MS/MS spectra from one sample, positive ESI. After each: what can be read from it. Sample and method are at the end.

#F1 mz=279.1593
149.024:100[C8H5O3+]
Assignment: Likely formula C16H22O4 ([M+H]+, ion C16H23O4+). Elutes at 16.1 min.
Ranked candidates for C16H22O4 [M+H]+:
0.30 Dibutyl phthalate, CCCCOC(=O)c1ccccc1C(=O)OCCCC
0.06 Octyl hydrogen phthalate, CCCCCCCCOC(=O)c1ccccc1C(=O)O
0.05 Diisobutyl phthalate, CC(C)COC(=O)c1ccccc1C(=O)OCC(C)C
0.59 none of these

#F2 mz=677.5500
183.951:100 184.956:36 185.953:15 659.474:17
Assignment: Reads as inorganic or metal-containing ion. This scan alone may not settle the call. Elutes at 16.1 min.

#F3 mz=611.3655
443.178:16[C28H28O3P+] 499.240:100[C32H36O3P+] 555.303:18[C36H44O3P+ (C4H8 lost)]
Assignment: Best ion formula, uncertain: C40H52O3P+. Elutes at 16.3 min.
Ranked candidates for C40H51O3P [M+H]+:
0.10 CC(C)(C)c1ccc(OP(Oc2ccc(-c3ccccc3)cc2)Oc2ccc(C(C)(C)C)cc2C(C)(C)C)c(C(C)(C)C)c1 (in silico)
0.90 none of these

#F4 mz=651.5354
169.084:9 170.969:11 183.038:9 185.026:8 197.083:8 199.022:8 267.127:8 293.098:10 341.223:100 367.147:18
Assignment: Ion formula C43H71O4+; adduct and structure open. This scan alone may not settle the call. Elutes at 16.4 min.

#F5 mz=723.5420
146.982:11[C2H5NaO4P+] 500.483:3 518.494:3 540.476:100 664.469:42[C36H68NNaO6P+ (C3H9N lost)] 723.543:4[precursor]
Assignment: A weak lead: SM 34:2;O2, C39H77N2O6P, [M+Na]+. Elutes at 16.5 min.

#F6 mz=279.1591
149.023:100[C8H5O3+]
Assignment: Likely formula C16H22O4 ([M+H]+, ion C16H23O4+). Elutes at 16.6 min.
Ranked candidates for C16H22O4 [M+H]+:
0.27 Dibutyl phthalate, CCCCOC(=O)c1ccccc1C(=O)OCCCC
0.07 Diisobutyl phthalate, CC(C)COC(=O)c1ccccc1C(=O)OCC(C)C
0.06 Octyl hydrogen phthalate, CCCCCCCCOC(=O)c1ccccc1C(=O)O
0.05 MEHP, CCCCC(CC)COC(=O)c1ccccc1C(=O)O
0.55 none of these

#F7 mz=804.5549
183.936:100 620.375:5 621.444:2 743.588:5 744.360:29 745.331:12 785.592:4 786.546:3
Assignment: Best ion formula, uncertain: C46H79NO8P+. This scan alone may not settle the call. Some main peaks are unassigned, so the spectrum may be mixed. Elutes at 16.7 min.

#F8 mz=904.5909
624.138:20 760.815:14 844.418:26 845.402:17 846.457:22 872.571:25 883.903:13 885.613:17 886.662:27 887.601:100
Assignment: Best ion formula, uncertain: C47H87NO13P+. Some main peaks are unassigned, so the spectrum may be mixed. Elutes at 16.8 min.

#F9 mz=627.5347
91.054:18[C7H7+] 93.070:11[C7H9+] 95.085:29[C7H11+] 105.070:16[C8H9+] 109.101:18[C8H13+] 119.086:22[C9H11+] 133.101:18[C10H13+] 203.180:21[C15H23+] 341.305:100[C21H41O3+] 627.535:40[precursor]
Assignment: Best ion formula, uncertain: C41H71O4+. Elutes at 16.9 min.

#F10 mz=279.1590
149.024:100[C8H5O3+]
Assignment: Likely formula C16H22O4 ([M+H]+, ion C16H23O4+). Class: Benzene and substituted derivatives. Elutes at 16.9 min.
Ranked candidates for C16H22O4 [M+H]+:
0.27 Dibutyl phthalate, CCCCOC(=O)c1ccccc1C(=O)OCCCC
0.08 Diisobutyl phthalate, CC(C)COC(=O)c1ccccc1C(=O)OCC(C)C
0.07 Octyl hydrogen phthalate, CCCCCCCCOC(=O)c1ccccc1C(=O)O
0.58 none of these

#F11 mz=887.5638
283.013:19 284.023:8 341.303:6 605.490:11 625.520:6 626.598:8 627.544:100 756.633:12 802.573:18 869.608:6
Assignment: Best ion formula, uncertain: C47H84O13P+. Elutes at 17.0 min.

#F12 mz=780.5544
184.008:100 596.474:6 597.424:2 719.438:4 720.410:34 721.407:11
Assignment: Best ion formula, uncertain: C44H79NO8P+. Elutes at 17.1 min.

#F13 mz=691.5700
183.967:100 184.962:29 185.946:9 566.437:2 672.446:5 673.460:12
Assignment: Reads as inorganic or metal-containing ion. Elutes at 17.1 min.

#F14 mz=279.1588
149.024:100[C8H5O3+]
Assignment: Likely formula C16H22O4 ([M+H]+, ion C16H23O4+). Elutes at 17.5 min.
Ranked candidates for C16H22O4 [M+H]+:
0.27 Dibutyl phthalate, CCCCOC(=O)c1ccccc1C(=O)OCCCC
0.07 Diisobutyl phthalate, CC(C)COC(=O)c1ccccc1C(=O)OCC(C)C
0.07 Octyl hydrogen phthalate, CCCCCCCCOC(=O)c1ccccc1C(=O)O
0.59 none of these

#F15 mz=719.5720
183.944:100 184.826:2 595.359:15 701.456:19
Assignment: Best ion formula, uncertain: C39H80N2O7P+. This scan alone may not settle the call. Some main peaks are unassigned, so the spectrum may be mixed. Elutes at 17.5 min.

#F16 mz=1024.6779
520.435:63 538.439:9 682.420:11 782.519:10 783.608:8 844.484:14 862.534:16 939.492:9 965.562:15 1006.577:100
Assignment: Best ion formula, uncertain: C52H98NO18+. This scan alone may not settle the call. Some main peaks are unassigned, so the spectrum may be mixed. Elutes at 17.6 min.

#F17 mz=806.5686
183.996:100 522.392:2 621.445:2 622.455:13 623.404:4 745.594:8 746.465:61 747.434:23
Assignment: Best ion formula, uncertain: C46H81NO8P+. Elutes at 17.7 min.

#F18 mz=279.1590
149.023:100[C8H5O3+]
Assignment: Likely formula C16H22O4 ([M+H]+, ion C16H23O4+). Class: Benzene and substituted derivatives. This scan alone may not settle the call. Elutes at 17.8 min.
Ranked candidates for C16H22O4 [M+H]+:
0.27 Diisobutyl phthalate, CC(C)COC(=O)c1ccccc1C(=O)OCC(C)C
0.08 Dibutyl phthalate, CCCCOC(=O)c1ccccc1C(=O)OCCCC
0.06 Octyl hydrogen phthalate, CCCCCCCCOC(=O)c1ccccc1C(=O)O
0.59 none of these

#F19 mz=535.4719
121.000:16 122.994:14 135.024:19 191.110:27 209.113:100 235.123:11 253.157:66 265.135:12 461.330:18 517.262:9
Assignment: Best ion formula, uncertain: C34H63O4+. This scan alone may not settle the call. Some main peaks are unassigned, so the spectrum may be mixed. Elutes at 17.9 min.

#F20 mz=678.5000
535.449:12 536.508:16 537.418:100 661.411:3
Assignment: Reads as inorganic or metal-containing ion. This scan alone may not settle the call. Elutes at 18.0 min.

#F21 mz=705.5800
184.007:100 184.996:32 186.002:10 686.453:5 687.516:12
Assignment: Best ion formula, uncertain: C40H82O7P+. This scan alone may not settle the call. Elutes at 18.5 min.

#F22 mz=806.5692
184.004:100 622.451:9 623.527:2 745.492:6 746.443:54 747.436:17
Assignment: A weak lead: PC 38:6, C46H80NO8P, [M+H]+. This scan alone may not settle the call. Elutes at 18.5 min.

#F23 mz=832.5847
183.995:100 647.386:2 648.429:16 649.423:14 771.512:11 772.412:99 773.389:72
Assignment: Best ion formula, uncertain: C48H83NO8P+. This scan alone may not settle the call. Some main peaks are unassigned, so the spectrum may be mixed. Elutes at 18.8 min.

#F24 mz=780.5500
146.982:57[C2H5NaO4P+] 184.074:5 465.238:3 575.504:31[C37H67O4+] 597.486:100 721.479:67[C39H71NaO8P+ (C3H9N lost)] 780.552:43[precursor]
Assignment: Likely formula C42H80NO8P ([M+Na]+, ion C42H80NNaO8P+). Class: Glycerophospholipids. Elutes at 18.9 min.

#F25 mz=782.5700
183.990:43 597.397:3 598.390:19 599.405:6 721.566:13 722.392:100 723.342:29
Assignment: Best ion formula, uncertain: C44H81NO8P+. Some main peaks are unassigned, so the spectrum may be mixed. Elutes at 19.0 min.

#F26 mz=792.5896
183.964:100[C2H3NO7P+] 651.543:6 732.443:23 733.419:12
Assignment: Best ion formula, uncertain: C46H83NO7P+. Elutes at 19.4 min.

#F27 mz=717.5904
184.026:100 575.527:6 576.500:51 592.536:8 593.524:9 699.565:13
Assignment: Best ion formula, uncertain: C40H82N2O6P+. This scan alone may not settle the call. Elutes at 19.5 min.

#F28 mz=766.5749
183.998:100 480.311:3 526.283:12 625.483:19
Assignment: Best ion formula, uncertain: C44H81NO7P+. This scan alone may not settle the call. Some main peaks are unassigned, so the spectrum may be mixed. Elutes at 19.5 min.

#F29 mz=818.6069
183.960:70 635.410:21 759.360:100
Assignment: Best ion formula, uncertain: C48H85NO7P+. This scan alone may not settle the call. Some main peaks are unassigned, so the spectrum may be mixed. Elutes at 19.7 min.

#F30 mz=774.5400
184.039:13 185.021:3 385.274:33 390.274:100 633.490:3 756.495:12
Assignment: Best ion formula, uncertain: C45H77NO7P+. This scan alone may not settle the call. Elutes at 19.8 min.

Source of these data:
Sample origin: Homo sapiens
Instrument: LTQ Velos ETD
Study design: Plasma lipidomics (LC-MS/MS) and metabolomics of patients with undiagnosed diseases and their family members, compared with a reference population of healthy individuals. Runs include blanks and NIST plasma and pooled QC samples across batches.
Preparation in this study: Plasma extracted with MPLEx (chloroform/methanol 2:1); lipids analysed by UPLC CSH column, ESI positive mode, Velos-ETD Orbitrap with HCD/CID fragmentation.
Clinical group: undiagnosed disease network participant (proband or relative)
Material: blood plasma
Method: LC-MS/MS lipidomics, positive mode
Data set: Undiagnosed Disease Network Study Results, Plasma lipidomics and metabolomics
